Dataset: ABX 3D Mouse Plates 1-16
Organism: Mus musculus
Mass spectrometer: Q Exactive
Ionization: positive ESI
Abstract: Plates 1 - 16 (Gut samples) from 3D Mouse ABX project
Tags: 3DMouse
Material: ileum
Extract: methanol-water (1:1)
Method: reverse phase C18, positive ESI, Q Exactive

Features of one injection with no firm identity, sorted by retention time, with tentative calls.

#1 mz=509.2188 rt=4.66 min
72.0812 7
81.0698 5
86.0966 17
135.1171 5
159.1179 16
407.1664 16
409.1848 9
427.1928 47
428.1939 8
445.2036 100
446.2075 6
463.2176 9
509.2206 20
Mass differences fit CH2O2 + H2O to 445.2036. Small ions: 86.0966 C5H12N+, 72.0812 C4H10N+. Possible markers: 86.0966 (leucine or isoleucine immonium). No confident formula. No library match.

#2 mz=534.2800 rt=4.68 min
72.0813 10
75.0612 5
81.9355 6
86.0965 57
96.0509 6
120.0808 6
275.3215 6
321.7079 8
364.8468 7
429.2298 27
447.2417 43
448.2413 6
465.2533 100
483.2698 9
Small ions: 120.0808 C8H10N+, 86.0965 C5H12N+, 72.0813 C4H10N+. Possible markers: 86.0965 (leucine or isoleucine immonium). No confident formula. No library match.

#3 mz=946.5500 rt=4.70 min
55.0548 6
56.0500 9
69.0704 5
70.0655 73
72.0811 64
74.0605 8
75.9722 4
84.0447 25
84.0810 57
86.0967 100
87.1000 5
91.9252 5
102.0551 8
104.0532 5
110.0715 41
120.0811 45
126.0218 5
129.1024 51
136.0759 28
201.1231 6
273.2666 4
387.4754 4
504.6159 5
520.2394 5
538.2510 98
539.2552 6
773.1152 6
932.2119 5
Small ions: 136.0759 C8H10NO+, 120.0811 C8H10N+, 110.0715 C5H8N3+, 102.0551 C4H8NO2+, 86.0967 C5H12N+, 84.0810 C5H10N+, 84.0447 C4H6NO+, 74.0605 C3H8NO+, 72.0811 C4H10N+, 70.0655 C4H8N+, 69.0704 C5H9+, 56.0500 C3H6N+, 55.0548 C4H7+. Possible markers: 136.0759 (tyrosine immonium), 120.0811 (phenylalanine immonium), 110.0715 (histidine immonium). No confident formula. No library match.

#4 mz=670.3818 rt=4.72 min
53.0106 4
55.0548 12 C4H7+
56.0500 10 C3H6N+
60.0813 6 C3H10N+
70.0656 48 C4H8N+
72.0811 54 C4H10N+
74.0603 6 C3H8NO+
84.0445 14 C4H6NO+
84.0811 33 C5H10N+
85.0285 45 C4H5O2+
86.0967 100 C5H12N+
110.0716 24
116.0467 6
120.0810 45 C8H10N+
121.1288 6
123.0442 39 C7H7O2+
129.1026 41
136.0755 8 C8H10NO+
144.9531 7
151.1203 6
158.8549 6
162.0555 11 C9H8NO2+
191.0042 7 C2H7O10+
328.3247 6
333.2433 13 C21H33O3+
444.6533 6
494.3466 40
Likely formula C34H55NO12 ([M+H]+, ion C34H56NO12+). This scan alone may not settle the call. Estimated probability 0.78.
Chance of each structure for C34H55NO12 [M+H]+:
- C[N+](C)(C)CC(CC(=O)[O-])OC(=O)CCCCCCCCCCCCCCc1cc(O)cc(OC2OC(C(=O)O)C(O)C(O)C2O)c1 (in silico) (16%)
- none of these (84%)

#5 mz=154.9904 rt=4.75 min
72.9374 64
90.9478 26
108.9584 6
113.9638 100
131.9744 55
Reads as inorganic or metal-containing ion. Estimated probability 0.80.

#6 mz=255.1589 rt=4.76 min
57.0704 6 C4H9+
95.0856 6 C7H11+
109.1013 18 C8H13+
125.0963 5 C8H13O+
137.0961 6 C9H13O+
139.0756 12 C8H11O2+
149.1331 12 C11H17+
151.1484 11 C11H19+
167.1434 7 C11H19O+ loss of C3H4O3
195.1382 100 C12H19O2+ loss of C2H4O2
214.1115 8
223.1171 13
232.1229 6
255.1600 7 precursor
Likely formula C14H22O4 ([M+H]+, ion C14H23O4+). Estimated probability 0.89.

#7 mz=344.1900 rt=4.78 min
57.0703 9 C4H9+
69.0704 7 C5H9+
71.0860 14 C5H11+
77.0059 7 C2H5OS+
81.0702 27 C6H9+
85.1013 9 C6H13+
93.0702 7 C7H9+
95.0857 36 C7H11+
96.0444 26 C5H6NO+
107.0855 9 C8H11+
111.9012 7
119.0855 7 C9H11+
133.1017 10 C10H13+
135.1174 12 C10H15+
143.9639 8
147.1172 15 C11H15+
149.1323 10 C11H17+
155.1433 33 C10H19O+
161.1333 29 C12H17+
187.0365 39
201.1659 8
212.1483 8
222.1864 74 C14H24NO+
223.1696 16 C14H23O2+
239.1473 47 C14H23OS+
240.1967 36 C14H26NO2+
298.1826 8
344.1908 100 precursor
Ion formula probably C17H30NO4S+. This scan alone may not settle the call. Estimated probability 0.85.

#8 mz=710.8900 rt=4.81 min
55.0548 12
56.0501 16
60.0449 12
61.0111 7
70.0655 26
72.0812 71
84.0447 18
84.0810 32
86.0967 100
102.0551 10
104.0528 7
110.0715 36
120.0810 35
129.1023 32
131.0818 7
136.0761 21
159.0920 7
Small ions: 159.0920 C10H11N2+, 136.0761 C8H10NO+, 131.0818 C5H11N2O2+, 120.0810 C8H10N+, 110.0715 C5H8N3+, 102.0551 C4H8NO2+, 86.0967 C5H12N+, 84.0810 C5H10N+, 84.0447 C4H6NO+, 72.0812 C4H10N+, 70.0655 C4H8N+, 60.0449 C2H6NO+, 56.0501 C3H6N+, 55.0548 C4H7+. Possible markers: 136.0761 (tyrosine immonium), 120.0810 (phenylalanine immonium), 110.0715 (histidine immonium). No confident formula. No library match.

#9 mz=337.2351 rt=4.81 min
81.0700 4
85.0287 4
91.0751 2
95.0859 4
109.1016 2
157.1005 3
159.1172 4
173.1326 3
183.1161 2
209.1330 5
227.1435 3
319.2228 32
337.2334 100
Small ions: 109.1016 C8H13+, 95.0859 C7H11+, 91.0751 C4H11O2+, 85.0287 C4H5O2+, 81.0700 C6H9+. No confident formula. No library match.

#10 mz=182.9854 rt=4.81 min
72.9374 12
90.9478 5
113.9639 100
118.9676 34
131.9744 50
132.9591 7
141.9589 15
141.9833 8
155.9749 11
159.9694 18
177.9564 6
Reads as inorganic or metal-containing ion. Estimated probability 0.80.

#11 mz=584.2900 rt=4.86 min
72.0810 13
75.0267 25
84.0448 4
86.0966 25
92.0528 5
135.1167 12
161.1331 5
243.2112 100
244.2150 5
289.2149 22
Small ions: 135.1167 C10H15+, 86.0966 C5H12N+, 72.0810 C4H10N+. Possible markers: 86.0966 (leucine or isoleucine immonium). No confident formula. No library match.

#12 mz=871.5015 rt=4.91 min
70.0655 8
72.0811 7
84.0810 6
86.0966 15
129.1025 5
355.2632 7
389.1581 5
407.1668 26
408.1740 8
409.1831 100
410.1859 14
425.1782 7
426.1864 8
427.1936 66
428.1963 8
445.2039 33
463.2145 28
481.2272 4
Small ions: 86.0966 C5H12N+, 84.0810 C5H10N+, 72.0811 C4H10N+, 70.0655 C4H8N+. Possible markers: 86.0966 (leucine or isoleucine immonium). No confident formula. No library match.

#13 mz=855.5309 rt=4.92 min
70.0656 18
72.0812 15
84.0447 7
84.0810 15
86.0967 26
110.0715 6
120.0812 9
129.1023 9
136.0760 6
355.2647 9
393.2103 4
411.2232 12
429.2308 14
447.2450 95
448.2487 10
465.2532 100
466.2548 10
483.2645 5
Small ions: 136.0760 C8H10NO+, 120.0812 C8H10N+, 110.0715 C5H8N3+, 86.0967 C5H12N+, 84.0810 C5H10N+, 84.0447 C4H6NO+, 72.0812 C4H10N+, 70.0656 C4H8N+. Possible markers: 86.0967 (leucine or isoleucine immonium), 70.0656 (proline immonium). No confident formula. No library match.

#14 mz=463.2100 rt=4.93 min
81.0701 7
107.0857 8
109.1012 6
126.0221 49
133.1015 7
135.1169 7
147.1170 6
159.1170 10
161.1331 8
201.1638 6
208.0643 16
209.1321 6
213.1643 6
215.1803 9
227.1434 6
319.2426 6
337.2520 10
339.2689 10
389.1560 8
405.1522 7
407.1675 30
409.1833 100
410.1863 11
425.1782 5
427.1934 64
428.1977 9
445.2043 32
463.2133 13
Small ions: 161.1331 C12H17+, 159.1170 C12H15+, 147.1170 C11H15+, 135.1169 C10H15+, 133.1015 C10H13+, 109.1012 C8H13+, 107.0857 C8H11+, 81.0701 C6H9+. No confident formula. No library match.

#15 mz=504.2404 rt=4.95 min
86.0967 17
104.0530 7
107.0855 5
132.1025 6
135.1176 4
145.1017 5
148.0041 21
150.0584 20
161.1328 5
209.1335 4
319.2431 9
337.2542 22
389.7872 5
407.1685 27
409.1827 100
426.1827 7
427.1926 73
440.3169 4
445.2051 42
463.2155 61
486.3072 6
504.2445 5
Small ions: 161.1328 C12H17+, 132.1025 C6H14NO2+, 107.0855 C8H11+, 86.0967 C5H12N+. Possible markers: 86.0967 (leucine or isoleucine immonium). No confident formula. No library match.

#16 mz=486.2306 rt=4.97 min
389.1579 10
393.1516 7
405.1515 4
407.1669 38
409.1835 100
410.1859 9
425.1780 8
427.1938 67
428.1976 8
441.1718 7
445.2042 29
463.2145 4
Formula candidates: C27H36NO5S+, score 0.36. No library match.

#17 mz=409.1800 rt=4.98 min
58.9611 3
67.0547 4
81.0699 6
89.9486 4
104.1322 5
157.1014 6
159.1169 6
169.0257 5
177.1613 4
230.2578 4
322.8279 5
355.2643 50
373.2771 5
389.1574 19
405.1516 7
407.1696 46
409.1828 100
Small ions: 159.1169 C12H15+, 157.1014 C12H13+, 81.0699 C6H9+, 67.0547 C5H7+. No confident formula. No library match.

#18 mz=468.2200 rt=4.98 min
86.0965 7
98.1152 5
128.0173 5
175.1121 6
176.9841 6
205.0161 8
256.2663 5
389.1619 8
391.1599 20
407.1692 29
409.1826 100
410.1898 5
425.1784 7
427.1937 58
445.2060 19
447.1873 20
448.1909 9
Small ions: 86.0965 C5H12N+. Formula candidates: C27H34NO4S+, score 0.38; C21H35NNaO9+, score 0.24. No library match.

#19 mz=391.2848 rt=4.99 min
81.0701 11 C6H9+
95.0857 8 C7H11+
105.0699 8 C8H9+
107.0856 9 C8H11+
109.1013 11 C8H13+
119.0857 7 C9H11+
121.1014 9 C9H13+
135.1172 10 C10H15+
145.1014 15 C11H13+
147.1169 12 C11H15+
149.0239 11 C8H5O3+
149.1326 8 C11H17+
159.1167 15 C12H15+
161.1330 13 C12H17+
163.1480 7 C12H19+
191.1062 6 C12H15O2+
199.1475 14 C15H19+
205.1226 4 C13H17O2+
213.1649 18 C16H21+
227.1803 7 C17H23+
245.1537 10 C16H21O2+
259.1693 4 C17H23O2+
309.2579 24 C23H33+ loss of CH6O4
319.2420 12 C24H31+ loss of H8O4
337.2530 22 C24H33O+ loss of 3 H2O
355.2638 100 C24H35O2+ loss of 2 H2O
356.2682 8
373.2741 8 C24H37O3+ loss of H2O
Likely formula C24H38O4 ([M+H]+, ion C24H39O4+). Class: Steroids and steroid derivatives. Estimated probability 0.90.
Chance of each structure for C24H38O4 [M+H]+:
- Apocholic acid, CC(CCC(=O)O)C1CCC2=C3CCC4CC(O)CCC4(C)C3CC(O)C21C (30%)
- CC(CCC(=O)O)C1CCC2C3CCC4CCCCC4(C)C3C(=O)C(O)C12C (8%)
- 3beta-Hydroxy-11-oxo-5beta-cholan-24-oic Acid, CC(CCC(=O)O)C1CCC2C3CCC4CC(O)CCC4(C)C3C(=O)CC12C (6%)
- 3a,7k-chenodeoxy-cholic-acid, CC(CCC(=O)O)C1CCC2C3C(=O)CC4CC(O)CCC4(C)C3CCC12C (4%)
- none of these (52%)
